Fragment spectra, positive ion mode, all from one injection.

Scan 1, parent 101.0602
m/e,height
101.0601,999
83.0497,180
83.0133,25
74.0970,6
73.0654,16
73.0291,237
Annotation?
Fragment formulas: 83.0497 C5H7O+, 73.0654 C4H9O+, 73.0291 C3H5O2+. Likely formula C5H8O2 ([M+H]+, ion C5H9O2+). (p = 0.78). tR 303 s.
Chance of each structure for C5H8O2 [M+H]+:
- 2(3H)-Furanone, dihydro-3-methyl-, (R)-, CC1CCOC1=O: 7%
- Gamma-Valerolactone, CC1CCC(=O)O1: 7%
- 1,5-dioxaspiro[3.3]heptane, C1CC2(CCO2)O1: 7%
- 2-ethenyloxetan-2-ol, C=CC1(O)CCO1: 7%
- Ethyl acrylate, C=CC(=O)OCC: 6%
- none of these: 66%

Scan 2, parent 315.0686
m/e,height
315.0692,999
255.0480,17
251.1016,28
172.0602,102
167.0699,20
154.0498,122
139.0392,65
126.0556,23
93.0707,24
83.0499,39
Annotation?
Mass differences fit C2H4O2 to 255.0480. By mass alone: 139.0392 C7H7O3+. tR 306 s.

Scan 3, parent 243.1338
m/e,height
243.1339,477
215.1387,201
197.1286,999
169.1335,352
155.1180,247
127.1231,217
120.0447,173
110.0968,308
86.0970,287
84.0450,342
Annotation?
Likely formula C11H18N2O4 ([M+H]+, ion C11H19N2O4+). (p = 0.84). tR 307 s.

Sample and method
Source given for the study: Streptomyces
Instrument: Q Exactive
Study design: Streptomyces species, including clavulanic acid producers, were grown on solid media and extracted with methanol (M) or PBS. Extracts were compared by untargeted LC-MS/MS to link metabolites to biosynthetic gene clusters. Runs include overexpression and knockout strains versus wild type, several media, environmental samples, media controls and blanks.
This injection: genotype: wild type; extract: methanol
Data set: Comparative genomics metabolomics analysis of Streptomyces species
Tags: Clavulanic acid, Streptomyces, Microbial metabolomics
